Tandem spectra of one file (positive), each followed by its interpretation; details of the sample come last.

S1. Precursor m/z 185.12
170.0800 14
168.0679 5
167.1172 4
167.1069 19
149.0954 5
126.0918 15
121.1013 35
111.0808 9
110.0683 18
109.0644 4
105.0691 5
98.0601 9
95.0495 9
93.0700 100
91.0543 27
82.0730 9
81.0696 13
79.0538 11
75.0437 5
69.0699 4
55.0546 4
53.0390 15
Unassigned. Retention time: 418 s.

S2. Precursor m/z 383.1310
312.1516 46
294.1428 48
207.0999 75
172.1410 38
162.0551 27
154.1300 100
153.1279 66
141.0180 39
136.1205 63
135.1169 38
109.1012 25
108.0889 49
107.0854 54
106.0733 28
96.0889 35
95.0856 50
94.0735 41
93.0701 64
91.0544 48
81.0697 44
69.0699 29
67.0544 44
Fragments with one fitting formula: 141.0180 C6H5O4+, 135.1169 C10H15+, 109.1012 C8H13+, 107.0854 C8H11+, 95.0856 C7H11+, 93.0701 C7H9+, 91.0544 C7H7+, 81.0697 C6H9+, 69.0699 C5H9+, 67.0544 C5H7+. Retention time: 421 s.

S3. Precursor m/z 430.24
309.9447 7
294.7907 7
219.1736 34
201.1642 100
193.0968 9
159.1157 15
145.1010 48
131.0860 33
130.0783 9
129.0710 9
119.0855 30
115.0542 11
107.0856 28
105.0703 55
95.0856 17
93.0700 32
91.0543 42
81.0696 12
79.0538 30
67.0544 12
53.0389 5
Fragments with one fitting formula: 145.1010 C11H13+, 131.0860 C10H11+, 119.0855 C9H11+, 115.0542 C9H7+, 107.0856 C8H11+, 105.0703 C8H9+, 95.0856 C7H11+, 93.0700 C7H9+, 91.0543 C7H7+, 81.0696 C6H9+, 79.0538 C6H7+, 67.0544 C5H7+, 53.0389 C4H5+. Retention time: 416 s.

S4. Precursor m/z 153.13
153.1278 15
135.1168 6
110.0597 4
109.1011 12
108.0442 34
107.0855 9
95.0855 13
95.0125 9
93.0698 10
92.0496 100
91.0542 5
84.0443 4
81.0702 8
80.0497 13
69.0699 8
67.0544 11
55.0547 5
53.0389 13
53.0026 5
Unassigned. Retention time: 420 s.

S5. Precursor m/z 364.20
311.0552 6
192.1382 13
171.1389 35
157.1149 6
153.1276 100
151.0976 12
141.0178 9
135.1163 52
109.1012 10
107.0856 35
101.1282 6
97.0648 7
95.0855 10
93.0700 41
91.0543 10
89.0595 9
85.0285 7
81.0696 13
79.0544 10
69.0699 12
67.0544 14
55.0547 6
Fragments with one fitting formula: 153.1276 C10H17O+, 151.0976 C7H11N4+, 109.1012 C8H13+, 107.0856 C8H11+, 97.0648 C6H9O+, 95.0855 C7H11+, 93.0700 C7H9+, 91.0543 C7H7+, 89.0595 C4H9O2+, 85.0285 C4H5O2+, 81.0696 C6H9+, 79.0544 C6H7+, 69.0699 C5H9+, 67.0544 C5H7+, 55.0547 C4H7+. Retention time: 414 s.

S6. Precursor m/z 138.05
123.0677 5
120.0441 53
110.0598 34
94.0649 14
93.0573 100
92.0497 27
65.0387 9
Fragments with one fitting formula: 65.0387 C5H5+. Retention time: 435 s.

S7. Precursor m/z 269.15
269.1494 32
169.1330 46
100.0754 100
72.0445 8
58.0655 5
Fragments with one fitting formula: 100.0754 C5H10NO+, 72.0445 C3H6NO+. Retention time: 428 s.

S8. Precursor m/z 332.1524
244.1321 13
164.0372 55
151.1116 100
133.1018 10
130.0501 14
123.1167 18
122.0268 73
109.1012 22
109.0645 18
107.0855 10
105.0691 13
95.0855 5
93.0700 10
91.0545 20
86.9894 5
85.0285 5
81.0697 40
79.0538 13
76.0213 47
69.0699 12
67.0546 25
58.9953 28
Fragments with one fitting formula: 151.1116 C10H15O+, 130.0501 C5H8NO3+, 123.1167 C9H15+, 109.1012 C8H13+, 109.0645 C7H9O+, 107.0855 C8H11+, 95.0855 C7H11+, 93.0700 C7H9+, 91.0545 C7H7+, 85.0285 C4H5O2+, 81.0697 C6H9+, 69.0699 C5H9+, 67.0546 C5H7+. Retention time: 419 s.

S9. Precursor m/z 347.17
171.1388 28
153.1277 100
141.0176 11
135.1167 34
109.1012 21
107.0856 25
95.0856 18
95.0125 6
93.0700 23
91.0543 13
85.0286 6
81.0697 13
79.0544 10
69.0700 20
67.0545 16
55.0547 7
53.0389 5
Fragments with one fitting formula: 153.1277 C10H17O+, 135.1167 C10H15+, 109.1012 C8H13+, 107.0856 C8H11+, 95.0856 C7H11+, 95.0125 C5H3O2+, 93.0700 C7H9+, 91.0543 C7H7+, 85.0286 C4H5O2+, 81.0697 C6H9+, 79.0544 C6H7+, 69.0700 C5H9+, 67.0545 C5H7+. Retention time: 419 s.

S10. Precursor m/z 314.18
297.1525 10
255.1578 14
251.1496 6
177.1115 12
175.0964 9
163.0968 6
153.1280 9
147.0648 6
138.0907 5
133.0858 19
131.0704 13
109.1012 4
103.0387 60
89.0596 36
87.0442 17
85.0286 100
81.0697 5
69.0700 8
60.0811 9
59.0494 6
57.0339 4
Fragments with one fitting formula: 163.0968 C7H15O4+, 133.0858 C6H13O3+, 131.0704 C6H11O3+, 103.0387 C4H7O3+, 89.0596 C4H9O2+, 87.0442 C4H7O2+, 85.0286 C4H5O2+, 69.0700 C5H9+, 60.0811 C3H10N+, 59.0494 C3H7O+. Retention time: 421 s.

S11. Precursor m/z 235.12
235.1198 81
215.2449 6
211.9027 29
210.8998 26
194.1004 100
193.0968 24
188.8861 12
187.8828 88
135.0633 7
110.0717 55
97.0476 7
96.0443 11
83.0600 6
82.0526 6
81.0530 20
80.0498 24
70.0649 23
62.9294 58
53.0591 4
Fragments with one fitting formula: 110.0717 C5H8N3+, 96.0443 C5H6NO+, 83.0600 C4H7N2+, 80.0498 C5H6N+, 70.0649 C4H8N+. Retention time: 399 s.

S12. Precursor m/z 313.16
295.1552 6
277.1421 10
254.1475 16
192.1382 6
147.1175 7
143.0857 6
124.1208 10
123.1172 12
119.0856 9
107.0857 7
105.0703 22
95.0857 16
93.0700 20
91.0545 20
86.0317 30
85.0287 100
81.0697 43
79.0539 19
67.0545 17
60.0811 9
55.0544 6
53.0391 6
Fragments with one fitting formula: 143.0857 C11H11+, 123.1172 C9H15+, 119.0856 C9H11+, 107.0857 C8H11+, 105.0703 C8H9+, 95.0857 C7H11+, 93.0700 C7H9+, 91.0545 C7H7+, 85.0287 C4H5O2+, 81.0697 C6H9+, 79.0539 C6H7+, 67.0545 C5H7+, 60.0811 C3H10N+, 55.0544 C4H7+, 53.0391 C4H5+. Retention time: 423 s.

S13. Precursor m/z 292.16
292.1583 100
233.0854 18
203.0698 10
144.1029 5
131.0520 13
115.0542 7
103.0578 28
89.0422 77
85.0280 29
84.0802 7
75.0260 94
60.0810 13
Fragments with one fitting formula: 85.0280 C4H5O2+, 60.0810 C3H10N+. Retention time: 424 s.

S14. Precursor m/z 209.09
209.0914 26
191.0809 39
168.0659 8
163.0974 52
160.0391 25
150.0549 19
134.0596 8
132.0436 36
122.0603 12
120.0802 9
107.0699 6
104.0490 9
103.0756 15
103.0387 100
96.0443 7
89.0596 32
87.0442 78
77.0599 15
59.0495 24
Fragments with one fitting formula: 163.0974 C8H11N4+, 107.0699 C4H11O3+, 103.0756 C5H11O2+, 103.0387 C4H7O3+, 96.0443 C5H6NO+, 89.0596 C4H9O2+, 87.0442 C4H7O2+, 77.0599 C3H9O2+, 59.0495 C3H7O+. Retention time: 437 s.

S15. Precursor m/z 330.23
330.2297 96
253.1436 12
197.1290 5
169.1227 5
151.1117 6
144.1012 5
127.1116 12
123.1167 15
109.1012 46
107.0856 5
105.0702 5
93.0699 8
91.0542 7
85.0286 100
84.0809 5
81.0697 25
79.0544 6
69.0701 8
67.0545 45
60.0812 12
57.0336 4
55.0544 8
Fragments with one fitting formula: 151.1117 C10H15O+, 127.1116 C8H15O+, 123.1167 C9H15+, 109.1012 C8H13+, 105.0702 C8H9+, 93.0699 C7H9+, 91.0542 C7H7+, 85.0286 C4H5O2+, 81.0697 C6H9+, 79.0544 C6H7+, 69.0701 C5H9+, 67.0545 C5H7+, 60.0812 C3H10N+, 55.0544 C4H7+. Retention time: 424 s.

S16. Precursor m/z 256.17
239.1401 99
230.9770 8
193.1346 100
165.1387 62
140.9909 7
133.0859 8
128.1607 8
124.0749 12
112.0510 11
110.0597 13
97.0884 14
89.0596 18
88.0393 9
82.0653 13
Fragments with one fitting formula: 110.0597 C6H8NO+, 82.0653 C5H8N+. Retention time: 403 s.

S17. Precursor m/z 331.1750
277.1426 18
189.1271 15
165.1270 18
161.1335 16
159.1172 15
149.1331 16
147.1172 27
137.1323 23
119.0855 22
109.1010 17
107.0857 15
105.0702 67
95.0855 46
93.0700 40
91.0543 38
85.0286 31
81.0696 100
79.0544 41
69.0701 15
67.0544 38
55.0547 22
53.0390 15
Fragments with one fitting formula: 165.1270 C11H17O+, 159.1172 C12H15+, 147.1172 C11H15+, 137.1323 C10H17+, 119.0855 C9H11+, 109.1010 C8H13+, 107.0857 C8H11+, 105.0702 C8H9+, 95.0855 C7H11+, 93.0700 C7H9+, 91.0543 C7H7+, 85.0286 C4H5O2+, 81.0696 C6H9+, 79.0544 C6H7+, 69.0701 C5H9+, 67.0544 C5H7+, 55.0547 C4H7+, 53.0390 C4H5+. Retention time: 422 s.

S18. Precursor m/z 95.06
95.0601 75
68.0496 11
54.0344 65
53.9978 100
Fragments with one fitting formula: 68.0496 C4H6N+. Retention time: 431 s.

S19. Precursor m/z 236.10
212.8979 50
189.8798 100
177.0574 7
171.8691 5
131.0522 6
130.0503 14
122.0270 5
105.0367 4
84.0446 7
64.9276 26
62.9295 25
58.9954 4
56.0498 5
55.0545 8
Fragments with one fitting formula: 130.0503 C5H8NO3+, 84.0446 C4H6NO+, 55.0545 C4H7+. Retention time: 423 s.

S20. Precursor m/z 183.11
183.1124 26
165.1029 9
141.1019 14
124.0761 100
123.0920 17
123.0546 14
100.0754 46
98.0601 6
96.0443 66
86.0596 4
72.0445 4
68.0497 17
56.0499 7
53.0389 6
Fragments with one fitting formula: 141.1019 C7H13N2O+, 100.0754 C5H10NO+, 56.0499 C3H6N+. Retention time: 421 s.

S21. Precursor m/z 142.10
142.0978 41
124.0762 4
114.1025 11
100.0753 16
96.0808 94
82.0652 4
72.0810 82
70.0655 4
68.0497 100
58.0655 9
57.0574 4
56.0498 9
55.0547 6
No annotation. Retention time: 431 s.

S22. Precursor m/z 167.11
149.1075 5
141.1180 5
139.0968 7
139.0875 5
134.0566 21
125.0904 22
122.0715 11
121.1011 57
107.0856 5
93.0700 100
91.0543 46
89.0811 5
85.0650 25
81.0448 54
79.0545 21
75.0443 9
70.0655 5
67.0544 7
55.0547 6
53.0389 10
No confident match or formula. Retention time: 415 s.

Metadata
Sample origin: Homo sapiens
Instrument: Q Exactive
Smoking: Smoker
Method: pHILIC, Q Exactive, positive mode MS/MS
Clinical group: resistant hypertension patients
Extract: chloroform/methanol/water (1:3:1)
Material: urine
Study: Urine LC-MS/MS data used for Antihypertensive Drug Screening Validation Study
